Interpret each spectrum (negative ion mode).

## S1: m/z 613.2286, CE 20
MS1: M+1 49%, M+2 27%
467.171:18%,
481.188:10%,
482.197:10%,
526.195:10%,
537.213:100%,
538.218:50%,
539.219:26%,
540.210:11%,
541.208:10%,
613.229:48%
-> Losses from the precursor: C5H8O4 to 481.188, C6H10O4 to 467.171. Retention time: 1.9 min.

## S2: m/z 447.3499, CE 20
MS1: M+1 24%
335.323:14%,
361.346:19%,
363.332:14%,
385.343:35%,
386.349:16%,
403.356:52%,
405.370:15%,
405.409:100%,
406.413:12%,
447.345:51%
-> Composition C28H47O4-; not identified further. This scan alone may not settle the call. Much of the strong signal is not assigned to this ion. Retention time: 3.3 min.

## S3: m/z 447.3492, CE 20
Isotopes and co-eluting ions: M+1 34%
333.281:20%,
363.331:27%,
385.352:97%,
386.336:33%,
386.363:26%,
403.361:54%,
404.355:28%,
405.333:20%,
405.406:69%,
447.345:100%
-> Composition C28H47O4-; not identified further. This scan alone may not settle the call. Much of the strong signal is not assigned to this ion. Retention time: 3.3 min.

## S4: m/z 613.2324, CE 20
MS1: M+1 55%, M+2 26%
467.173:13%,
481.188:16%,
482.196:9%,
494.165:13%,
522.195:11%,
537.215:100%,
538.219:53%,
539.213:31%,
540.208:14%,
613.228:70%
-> Losses from the precursor: C5H8O4 to 481.188, C6H10O4 to 467.173. Retention time: 1.9 min.

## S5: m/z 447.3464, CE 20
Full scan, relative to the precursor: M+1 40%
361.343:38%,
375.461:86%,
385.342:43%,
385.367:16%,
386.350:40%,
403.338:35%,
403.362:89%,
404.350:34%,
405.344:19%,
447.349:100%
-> Composition C28H47O4-; not identified further. This scan alone may not settle the call. Much of the strong signal is not assigned to this ion. Retention time: 3.2 min.

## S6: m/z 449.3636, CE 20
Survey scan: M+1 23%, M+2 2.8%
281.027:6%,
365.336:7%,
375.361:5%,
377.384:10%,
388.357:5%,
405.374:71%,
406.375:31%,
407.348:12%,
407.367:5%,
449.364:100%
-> Ion formula probably C28H49O4-. Confidence 0.55. Retention time: 3.2 min.
Fragment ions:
m/z 375.361 C26H47O- loss of C2H2O3
m/z 405.374 C27H49O2- loss of CO2
m/z 407.348 C26H47O3- loss of C2H2O
m/z 449.364 precursor

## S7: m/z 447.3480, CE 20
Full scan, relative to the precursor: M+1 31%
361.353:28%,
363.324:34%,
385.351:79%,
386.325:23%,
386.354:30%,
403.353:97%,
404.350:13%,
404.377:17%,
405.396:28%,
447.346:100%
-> C28H47O4-; most likely C28H48O4 as [M-H]-. No structure assigned. Retention time: 3.3 min.

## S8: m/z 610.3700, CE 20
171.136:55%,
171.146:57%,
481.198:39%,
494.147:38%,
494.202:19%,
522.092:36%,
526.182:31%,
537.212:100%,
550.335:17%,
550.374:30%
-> Ion formula probably C29H57NO10P-. Much of the strong signal is not assigned to this ion. Retention time: 2.2 min.

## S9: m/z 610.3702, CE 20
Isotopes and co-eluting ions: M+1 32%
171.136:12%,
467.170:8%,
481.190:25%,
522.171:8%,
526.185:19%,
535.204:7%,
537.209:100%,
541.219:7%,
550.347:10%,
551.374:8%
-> Ion formula probably C29H57NO10P-. Much of the strong signal is not assigned to this ion. Retention time: 2.2 min.

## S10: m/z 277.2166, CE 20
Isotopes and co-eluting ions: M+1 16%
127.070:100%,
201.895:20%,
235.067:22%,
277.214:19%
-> Ion formula probably C18H29O2-. Much of the strong signal is not assigned to this ion. Retention time: 2.4 min.

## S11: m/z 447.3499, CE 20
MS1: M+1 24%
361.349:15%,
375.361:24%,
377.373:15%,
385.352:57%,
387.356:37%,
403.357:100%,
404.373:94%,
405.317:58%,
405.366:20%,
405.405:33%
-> Composition C28H47O4-; not identified further. This scan alone may not settle the call. Much of the strong signal is not assigned to this ion. Retention time: 3.3 min.

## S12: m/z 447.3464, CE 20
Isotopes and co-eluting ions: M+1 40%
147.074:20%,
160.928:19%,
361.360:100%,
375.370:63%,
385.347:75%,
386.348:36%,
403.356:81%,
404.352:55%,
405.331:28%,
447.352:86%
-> Ion formula probably C28H47O4-. Much of the strong signal is not assigned to this ion. Retention time: 3.2 min.

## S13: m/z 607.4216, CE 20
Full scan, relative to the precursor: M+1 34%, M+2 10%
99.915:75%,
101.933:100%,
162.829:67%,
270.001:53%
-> Ion formula probably C35H59O8-. This scan alone may not settle the call. Much of the strong signal is not assigned to this ion. Retention time: 3.3 min.

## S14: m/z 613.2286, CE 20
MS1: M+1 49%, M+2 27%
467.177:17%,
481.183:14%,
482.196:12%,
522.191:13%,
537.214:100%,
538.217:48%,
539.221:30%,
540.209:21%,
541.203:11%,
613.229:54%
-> Losses from the precursor: C5H8O4 to 481.183, C6H10O4 to 467.177. Retention time: 1.9 min.

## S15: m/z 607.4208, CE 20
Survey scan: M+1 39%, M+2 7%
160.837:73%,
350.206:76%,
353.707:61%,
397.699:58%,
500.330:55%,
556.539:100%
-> Ion formula probably C35H59O8-. This scan alone may not settle the call. Much of the strong signal is not assigned to this ion. Retention time: 3.3 min.

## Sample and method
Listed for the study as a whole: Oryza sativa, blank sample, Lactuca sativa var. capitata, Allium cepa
MS platform: Waters Xevo G2 Q-Tof
Sample: tissue: leaf, stem; organism: Lindera praecox
Dataset: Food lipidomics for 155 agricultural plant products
